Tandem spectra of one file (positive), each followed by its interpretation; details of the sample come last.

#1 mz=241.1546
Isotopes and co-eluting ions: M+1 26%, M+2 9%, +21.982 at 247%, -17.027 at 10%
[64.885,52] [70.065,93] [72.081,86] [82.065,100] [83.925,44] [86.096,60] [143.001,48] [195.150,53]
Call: C12H21N2O3+; most likely C12H20N2O3 as [M+H]+. No structure assigned. Class: Carboxylic acids and derivatives. (p = 0.83). It comes off at 1073 s. Energy setting: 50.
Peaks: 70.065 = C4H8N+; 72.081 = C4H10N+; 82.065 = C5H8N+; 86.096 = C5H12N+; 195.150 = C11H19N2O+ loss of CH2O2

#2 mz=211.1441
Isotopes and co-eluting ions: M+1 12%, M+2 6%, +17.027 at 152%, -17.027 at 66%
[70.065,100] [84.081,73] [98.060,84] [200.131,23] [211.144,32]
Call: C11H19N2O2+; most likely C11H18N2O2 as [M+H]+. No structure assigned. (p = 0.83). It comes off at 1072 s. Energy setting: 50.
Peaks: 70.065 = C4H8N+; 84.081 = C5H10N+; 98.060 = C5H8NO+; 211.144 = C11H19N2O2+ (precursor)
Ranked candidates for C11H18N2O2 [M+H]+: Cyclo(proline-leucine), CC(C)CC1NC(=O)C2CCCN2C1=O, p=0.37; other, p=0.63

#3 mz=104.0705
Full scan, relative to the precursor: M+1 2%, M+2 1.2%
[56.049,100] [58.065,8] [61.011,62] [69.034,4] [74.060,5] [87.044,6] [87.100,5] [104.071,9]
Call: C4H10NO2+; most likely C4H9NO2 as [M+H]+. No structure assigned. (p = 0.86). It comes off at 1071 s. Energy setting: 50.
Peaks: 56.049 = C3H6N+ loss of CH4O2; 58.065 = C3H8N+ loss of CH2O2; 69.034 = C4H5O+ loss of H2O + NH3; 74.060 = C3H8NO+ loss of CH2O; 87.044 = C4H7O2+ loss of NH3; 104.071 = C4H10NO2+ (precursor)
Ranked candidates for C4H9NO2 [M+H]+: (3-aminooxetan-3-yl)methanol, NC1(CO)COC1, p=0.11; other, p=0.89

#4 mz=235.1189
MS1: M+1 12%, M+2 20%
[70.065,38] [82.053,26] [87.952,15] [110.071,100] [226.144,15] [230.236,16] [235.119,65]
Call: [M+H]+ of C11H14N4O2, probably Cyclo(his-pro), O=C1C(Cc2cnc[nH]2)N=C(O)C2CCCN12. Class: Carboxylic acids and derivatives. (p = 0.82). It comes off at 1073 s. Energy setting: 50.
Peaks: 70.065 = C4H8N+ pyrrolinium (proline/pyrrolidine immonium); 110.071 = C5H8N3+ histidine immonium; 235.119 = C11H15N4O2+ (precursor)
Ranked candidates for C11H14N4O2 [M+H]+: Cyclo(his-pro), O=C1C(Cc2cnc[nH]2)N=C(O)C2CCCN12, p=0.82; other, p=0.18

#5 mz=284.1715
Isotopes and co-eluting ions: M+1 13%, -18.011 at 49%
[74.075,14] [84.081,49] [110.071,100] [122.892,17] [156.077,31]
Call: [M+H]+ of C12H21N5O3; probably lysylhistidine, NCCCCC(N)C(=O)NC(Cc1cnc[nH]1)C(=O)O or a near isomer. Class: Carboxylic acids and derivatives. (p = 0.70). It comes off at 1072 s. Energy setting: 50.
Peaks: 84.081 = C5H10N+; 110.071 = C5H8N3+; 156.077 = C6H10N3O2+
Ranked candidates for C12H21N5O3 [M+H]+: lysylhistidine, NCCCCC(N)C(=O)NC(Cc1cnc[nH]1)C(=O)O, p=0.70; other, p=0.30

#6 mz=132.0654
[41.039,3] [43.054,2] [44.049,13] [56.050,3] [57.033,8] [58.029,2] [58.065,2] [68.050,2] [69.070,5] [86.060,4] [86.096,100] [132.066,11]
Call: Ion formula C5H10NO3+; adduct and structure open. Some main peaks are unassigned, so the spectrum may be mixed. The spectrum may be mixed. It comes off at 1072 s. Energy setting: 50.

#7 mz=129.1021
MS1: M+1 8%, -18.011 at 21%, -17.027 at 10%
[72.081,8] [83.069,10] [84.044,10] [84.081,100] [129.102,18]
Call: C6H13N2O+; most likely C6H12N2O as [M+H]+. No structure assigned. (p = 0.88). It comes off at 1071 s. Energy setting: 50.
Peaks: 72.081 = C4H10N+ loss of C2H3NO; 84.044 = C4H6NO+ loss of C2H7N; 84.081 = C5H10N+ loss of CH3NO; 129.102 = C6H13N2O+ (precursor)
Ranked candidates for C6H12N2O [M+H]+: NC1CCCCNC1=O, p=0.26; Piperidine-2-carboxamide, NC(=O)C1CCCCN1, p=0.06; 5-(dimethylamino)pyrrolidin-2-one, CN(C)C1CCC(=O)N1, p=0.05; other, p=0.63

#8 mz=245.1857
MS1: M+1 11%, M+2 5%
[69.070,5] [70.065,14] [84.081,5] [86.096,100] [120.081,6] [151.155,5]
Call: [M+H]+ of C12H24N2O3; a weak lead is H-Leu-Ile-OH, CCC(C)C(NC(=O)C(N)CC(C)C)C(=O)O or something close to it. Class: Carboxylic acids and derivatives. (p = 0.57). It comes off at 1071 s. Energy setting: 50.
Peaks: 69.070 = C5H9+; 70.065 = C4H8N+; 84.081 = C5H10N+; 86.096 = C5H12N+; 120.081 = C8H10N+

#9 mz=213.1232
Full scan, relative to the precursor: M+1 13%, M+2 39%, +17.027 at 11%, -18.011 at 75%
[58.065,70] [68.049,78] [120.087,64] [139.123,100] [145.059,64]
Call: Best ion formula, uncertain: C10H17N2O3+. Class: Carboxylic acids and derivatives. (p = 0.89). It comes off at 1072 s. Energy setting: 50.
Peaks: 58.065 = C3H8N+; 68.049 = C4H6N+; 139.123 = C8H15N2+ loss of C2H2O3
Ranked candidates for C10H16N2O3 [M+H]+: CC(C)(C)OC(=O)N1C=CCC1C(N)=O, p=0.15; other, p=0.85

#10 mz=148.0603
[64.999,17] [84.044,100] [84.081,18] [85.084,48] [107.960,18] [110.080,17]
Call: [M+H]+ of C5H9NO4, probably glutamic acid, NC(CCC(=O)O)C(=O)O. The spectrum may be mixed. It comes off at 1072 s. Energy setting: 50.

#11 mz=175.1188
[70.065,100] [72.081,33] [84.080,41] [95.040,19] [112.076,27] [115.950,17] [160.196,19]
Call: [M+H]+ of C6H14N4O2, probably Arginine, NC(N)=NCCCC(N)C(=O)O. Class: Carboxylic acids and derivatives. (p = 0.72) The spectrum may be mixed. It comes off at 1071 s. Energy setting: 50.
Peaks: 70.065 = C4H8N+; 72.081 = C4H10N+; 84.080 = C5H10N+ loss of CH5N3O2
Ranked candidates for C6H14N4O2 [M+H]+: Arginine, NC(N)=NCCCC(N)C(=O)O, p=0.72; other, p=0.28

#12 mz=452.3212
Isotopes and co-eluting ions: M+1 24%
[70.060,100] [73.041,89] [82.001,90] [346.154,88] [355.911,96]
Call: Best ion formula, uncertain: C22H46NO8+. This scan alone may not settle the call. Some main peaks are unassigned, so the spectrum may be mixed. It comes off at 1071 s. Energy setting: 50.

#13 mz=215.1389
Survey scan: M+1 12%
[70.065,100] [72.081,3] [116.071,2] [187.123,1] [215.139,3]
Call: [M+H]+ of C10H18N2O3; probably H-Pro-Val-OH, CC(C)C(NC(=O)C1CCCN1)C(=O)O or a near isomer. Class: Carboxylic acids and derivatives. (p = 0.78). It comes off at 1072 s. Energy setting: 50.
Peaks: 70.065 = C4H8N+; 215.139 = C10H19N2O3+ (precursor)
Ranked candidates for C10H18N2O3 [M+H]+: H-Pro-Val-OH, CC(C)C(NC(=O)C1CCCN1)C(=O)O, p=0.78; other, p=0.22

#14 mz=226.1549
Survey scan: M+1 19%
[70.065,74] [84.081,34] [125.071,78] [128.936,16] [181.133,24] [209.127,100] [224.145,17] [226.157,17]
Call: C11H20N3O2+; most likely C11H19N3O2 as [M+H]+. No structure assigned. Class: Carboxylic acids and derivatives. (p = 0.81). It comes off at 1071 s. Energy setting: 50.
Peaks: 70.065 = C4H8N+; 84.081 = C5H10N+; 125.071 = C6H9N2O+; 181.133 = C10H17N2O+ loss of CH3NO; 209.127 = C11H17N2O2+ loss of NH3; 226.157 = C11H20N3O2+ (precursor)
Ranked candidates for C11H19N3O2 [M+H]+: NCCCCC1NC(=O)C2CCCN2C1=O, p=0.30; other, p=0.70

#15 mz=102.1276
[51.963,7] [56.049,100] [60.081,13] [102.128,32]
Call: C6H16N+; most likely C6H15N as [M+H]+. No structure assigned. The spectrum may be mixed. It comes off at 1073 s. Energy setting: 50.

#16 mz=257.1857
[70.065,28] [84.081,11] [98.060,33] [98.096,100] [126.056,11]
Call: Best ion formula, uncertain: C13H25N2O3+. (p = 0.83) The spectrum may be mixed. It comes off at 1072 s. Energy setting: 50.
Peaks: 70.065 = C4H8N+; 84.081 = C5H10N+; 98.060 = C5H8NO+; 98.096 = C6H12N+; 126.056 = C6H8NO2+

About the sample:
Source: Escherichia coli
Acquired on: Thermo Orbitrap Exploris 240
Material: culture supernatant
Time: 2 h
Strain: clinical isolate
Treatment: untreated growth control
Sample: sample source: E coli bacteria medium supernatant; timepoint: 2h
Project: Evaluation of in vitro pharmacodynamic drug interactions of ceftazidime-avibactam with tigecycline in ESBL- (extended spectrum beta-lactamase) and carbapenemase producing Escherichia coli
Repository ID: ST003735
